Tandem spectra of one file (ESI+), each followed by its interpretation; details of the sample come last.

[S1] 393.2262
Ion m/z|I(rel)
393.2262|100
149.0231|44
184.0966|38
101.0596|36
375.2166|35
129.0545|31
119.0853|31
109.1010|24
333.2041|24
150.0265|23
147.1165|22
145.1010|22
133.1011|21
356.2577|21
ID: Likely formula C22H32O6 ([M+H]+, ion C22H33O6+). RT 292 s.
Peak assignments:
- m/z 393.2262 precursor
- m/z 375.2166 C22H31O5+
- m/z 149.0231 C8H5O3+
- m/z 147.1165 C11H15+
- m/z 145.1010 C11H13+
- m/z 133.1011 C10H13+
- m/z 129.0545 C6H9O3+
- m/z 119.0853 C9H11+
- m/z 109.1010 C8H13+
- m/z 101.0596 C5H9O2+

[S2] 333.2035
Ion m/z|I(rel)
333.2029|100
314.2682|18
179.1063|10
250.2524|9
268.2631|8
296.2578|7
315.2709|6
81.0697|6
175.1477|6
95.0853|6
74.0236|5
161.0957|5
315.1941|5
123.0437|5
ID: Likely formula C18H30O4 ([M+Na]+, ion C18H30NaO4+). RT 293 s.
Peak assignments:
- m/z 333.2029 precursor
- m/z 179.1063 C11H15O2+
- m/z 175.1477 C13H19+
- m/z 161.0957 C11H13O+
- m/z 123.0437 C7H7O2+
- m/z 95.0853 C7H11+
- m/z 81.0697 C6H9+

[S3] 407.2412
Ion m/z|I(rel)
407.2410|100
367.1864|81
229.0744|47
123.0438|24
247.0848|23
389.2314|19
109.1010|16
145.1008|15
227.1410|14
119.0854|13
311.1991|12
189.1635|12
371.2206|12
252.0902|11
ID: Likely formula C23H34O6 ([M+H]+, ion C23H35O6+). RT 293 s.
Peak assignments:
- m/z 407.2410 precursor
- m/z 389.2314 C23H33O5+
- m/z 371.2206 C23H31O4+
- m/z 311.1991 C21H27O2+
- m/z 189.1635 C14H21+
- m/z 145.1008 C11H13+
- m/z 123.0438 C7H7O2+
- m/z 119.0854 C9H11+
- m/z 109.1010 C8H13+

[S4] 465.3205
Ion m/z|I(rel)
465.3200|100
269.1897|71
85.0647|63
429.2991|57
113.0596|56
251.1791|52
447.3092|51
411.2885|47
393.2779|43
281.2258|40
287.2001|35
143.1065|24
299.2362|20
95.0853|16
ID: Likely formula C27H44O6 ([M+H]+, ion C27H45O6+). RT 296 s.
Peak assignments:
- m/z 465.3200 precursor
- m/z 447.3092 C27H43O5+
- m/z 429.2991 C27H41O4+
- m/z 411.2885 C27H39O3+
- m/z 393.2779 C27H37O2+
- m/z 299.2362 C21H31O+
- m/z 287.2001 C19H27O2+
- m/z 251.1791 C19H23+
- m/z 143.1065 C8H15O2+
- m/z 113.0596 C6H9O2+
- m/z 95.0853 C7H11+
- m/z 85.0647 C5H9O+

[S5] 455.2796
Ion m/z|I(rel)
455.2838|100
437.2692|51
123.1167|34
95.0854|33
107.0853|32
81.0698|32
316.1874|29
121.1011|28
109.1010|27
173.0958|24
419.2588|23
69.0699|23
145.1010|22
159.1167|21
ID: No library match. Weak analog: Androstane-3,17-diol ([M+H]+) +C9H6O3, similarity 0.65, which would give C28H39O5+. Formula candidates: C28H39O5+, score 0.83. If C28H39O5+: assigned ions: 437.2692 C28H37O4+, 419.2588 C28H35O3+, 173.0958 C12H13O+, 159.1167 C12H15+, 145.1010 C11H13+, 123.1167 C9H15+, 109.1010 C8H13+, 107.0853 C8H11+, 95.0854 C7H11+, 81.0698 C6H9+, 69.0699 C5H9+. Neutral losses: H2O to 437.2692, 2 H2O to 419.2588. RT 297 s.

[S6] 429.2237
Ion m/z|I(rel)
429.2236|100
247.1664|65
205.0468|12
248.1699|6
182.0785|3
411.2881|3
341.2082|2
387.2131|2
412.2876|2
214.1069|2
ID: Ion formula probably C23H34NaO6+. RT 298 s.
Peak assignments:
- m/z 429.2236 precursor
- m/z 247.1664 C14H24NaO2+
- m/z 205.0468 C9H10NaO4+

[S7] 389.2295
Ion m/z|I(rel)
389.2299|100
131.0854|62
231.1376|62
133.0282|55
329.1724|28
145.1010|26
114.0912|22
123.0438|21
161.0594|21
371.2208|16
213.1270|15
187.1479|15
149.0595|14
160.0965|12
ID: Likely formula C21H34O5 ([M+Na]+, ion C21H34NaO5+). This ion alone may not settle the call. RT 298 s.
Peak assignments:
- m/z 389.2299 precursor
- m/z 329.1724 C18H26NaO4+
- m/z 231.1376 C15H19O2+
- m/z 213.1270 C15H17O+
- m/z 187.1479 C14H19+
- m/z 161.0594 C10H9O2+
- m/z 149.0595 C9H9O2+
- m/z 145.1010 C11H13+
- m/z 133.0282 C8H5O2+
- m/z 131.0854 C10H11+
- m/z 123.0438 C7H7O2+

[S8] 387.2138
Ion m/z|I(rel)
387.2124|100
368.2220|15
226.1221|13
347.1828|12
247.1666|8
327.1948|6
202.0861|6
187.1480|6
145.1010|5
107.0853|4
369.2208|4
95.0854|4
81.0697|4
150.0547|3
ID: Likely formula C21H32O5 ([M+Na]+, ion C21H32NaO5+). RT 300 s.
Peak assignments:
- m/z 387.2124 precursor
- m/z 347.1828 C18H28NaO5+
- m/z 327.1948 C21H27O3+
- m/z 247.1666 C14H24NaO2+
- m/z 187.1480 C14H19+
- m/z 145.1010 C11H13+
- m/z 107.0853 C8H11+
- m/z 95.0854 C7H11+
- m/z 81.0697 C6H9+

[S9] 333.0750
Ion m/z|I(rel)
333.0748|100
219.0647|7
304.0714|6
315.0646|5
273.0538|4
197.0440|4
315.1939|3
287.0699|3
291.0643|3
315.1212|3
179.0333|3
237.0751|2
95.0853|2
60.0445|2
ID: Composition C20H13O5+; not identified further. RT 305 s.

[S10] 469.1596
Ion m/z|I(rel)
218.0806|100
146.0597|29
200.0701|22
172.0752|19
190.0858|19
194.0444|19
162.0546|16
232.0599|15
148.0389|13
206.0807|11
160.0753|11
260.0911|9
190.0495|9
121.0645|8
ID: Likely formula C24H24N2O8 ([M+H]+, ion C24H25N2O8+). RT 307 s.
Peak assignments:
- m/z 260.0911 C14H14NO4+
- m/z 232.0599 C12H10NO4+
- m/z 218.0806 C12H12NO3+
- m/z 206.0807 C11H12NO3+
- m/z 200.0701 C12H10NO2+
- m/z 194.0444 C9H8NO4+
- m/z 190.0858 C11H12NO2+
- m/z 190.0495 C10H8NO3+
- m/z 172.0752 C11H10NO+
- m/z 162.0546 C9H8NO2+
- m/z 160.0753 C10H10NO+
- m/z 148.0389 C8H6NO2+
- m/z 146.0597 C9H8NO+
- m/z 121.0645 C8H9O+

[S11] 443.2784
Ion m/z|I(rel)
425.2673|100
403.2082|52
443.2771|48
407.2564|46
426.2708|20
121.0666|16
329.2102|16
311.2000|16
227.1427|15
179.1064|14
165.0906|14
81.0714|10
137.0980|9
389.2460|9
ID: Likely formula C27H38O5 ([M+H]+, ion C27H39O5+). RT 316 s.
Peak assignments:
- m/z 443.2771 precursor
- m/z 425.2673 C27H37O4+
- m/z 407.2564 C27H35O3+
- m/z 389.2460 C27H33O2+
- m/z 329.2102 C21H29O3+
- m/z 311.2000 C21H27O2+
- m/z 227.1427 C16H19O+
- m/z 179.1064 C11H15O2+
- m/z 165.0906 C10H13O2+
Structure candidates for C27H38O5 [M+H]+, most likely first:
- CC1CCC2(OC1)OC1CC3C4CC=C5CC(=O)CCC5(C)C4CC(=O)C3(C)C1(O)C2C: 13%
- none of these: 87%

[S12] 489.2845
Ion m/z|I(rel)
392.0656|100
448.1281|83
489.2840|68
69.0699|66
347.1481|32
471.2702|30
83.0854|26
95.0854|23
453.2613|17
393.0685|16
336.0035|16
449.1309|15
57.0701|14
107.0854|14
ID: Ion formula probably C28H41O7+. RT 316 s.
Peak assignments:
- m/z 489.2840 precursor
- m/z 453.2613 C28H37O5+
- m/z 347.1481 C19H23O6+
- m/z 107.0854 C8H11+
- m/z 95.0854 C7H11+
- m/z 83.0854 C6H11+
- m/z 69.0699 C5H9+
- m/z 57.0701 C4H9+

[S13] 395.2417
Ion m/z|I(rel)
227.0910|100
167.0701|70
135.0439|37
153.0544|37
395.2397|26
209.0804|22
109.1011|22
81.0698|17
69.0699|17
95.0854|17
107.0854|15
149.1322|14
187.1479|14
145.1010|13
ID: Ion formula probably C22H35O6+. RT 320 s.
Peak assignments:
- m/z 395.2397 precursor
- m/z 227.0910 C11H15O5+
- m/z 209.0804 C11H13O4+
- m/z 187.1479 C14H19+
- m/z 167.0701 C9H11O3+
- m/z 153.0544 C8H9O3+
- m/z 149.1322 C11H17+
- m/z 145.1010 C11H13+
- m/z 135.0439 C8H7O2+
- m/z 109.1011 C8H13+
- m/z 107.0854 C8H11+
- m/z 95.0854 C7H11+
- m/z 81.0698 C6H9+
- m/z 69.0699 C5H9+

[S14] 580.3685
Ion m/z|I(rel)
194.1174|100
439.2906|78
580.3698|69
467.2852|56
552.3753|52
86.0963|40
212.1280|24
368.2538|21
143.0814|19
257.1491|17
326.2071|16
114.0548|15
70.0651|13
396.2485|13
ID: Likely destruxin B2, CC(C)CC1OC(=O)CCNC(=O)C(C)N(C)C(=O)C(C(C)C)N(C)C(=O)C(C(C)C)NC(=O)C2CCCN2C1=O or a close isomer (C29H49N5O7, [M+H]+). RT 322 s.
Peak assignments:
- m/z 580.3698 precursor
- m/z 552.3753 C28H50N5O6+
- m/z 467.2852 C23H39N4O6+
- m/z 439.2906 C22H39N4O5+
- m/z 396.2485 C20H34N3O5+
- m/z 368.2538 C19H34N3O4+
- m/z 326.2071 C16H28N3O4+
- m/z 257.1491 C12H21N2O4+
- m/z 212.1280 C11H18NO3+
- m/z 194.1174 C11H16NO2+
- m/z 143.0814 C6H11N2O2+
- m/z 114.0548 C5H8NO2+
- m/z 86.0963 C5H12N+
- m/z 70.0651 C4H8N+

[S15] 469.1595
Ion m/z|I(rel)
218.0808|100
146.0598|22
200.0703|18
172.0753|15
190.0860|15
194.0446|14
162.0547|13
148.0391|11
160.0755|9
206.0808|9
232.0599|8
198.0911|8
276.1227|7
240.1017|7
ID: Likely formula C24H24N2O8 ([M+H]+, ion C24H25N2O8+). RT 330 s.
Peak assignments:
- m/z 276.1227 C15H18NO4+
- m/z 240.1017 C15H14NO2+
- m/z 232.0599 C12H10NO4+
- m/z 218.0808 C12H12NO3+
- m/z 206.0808 C11H12NO3+
- m/z 200.0703 C12H10NO2+
- m/z 198.0911 C13H12NO+
- m/z 194.0446 C9H8NO4+
- m/z 190.0860 C11H12NO2+
- m/z 172.0753 C11H10NO+
- m/z 162.0547 C9H8NO2+
- m/z 160.0755 C10H10NO+
- m/z 148.0391 C8H6NO2+
- m/z 146.0598 C9H8NO+

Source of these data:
Sample origin: Alternaria
Instrument: Q Exactive
Preparation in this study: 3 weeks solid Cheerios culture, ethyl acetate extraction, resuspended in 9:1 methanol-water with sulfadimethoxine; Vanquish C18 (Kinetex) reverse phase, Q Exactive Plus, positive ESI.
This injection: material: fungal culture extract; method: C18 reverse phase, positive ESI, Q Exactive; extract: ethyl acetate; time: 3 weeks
Title: Chemical and Genetic Fungal Diversity
Keywords: LCMS, ALTERNARIA
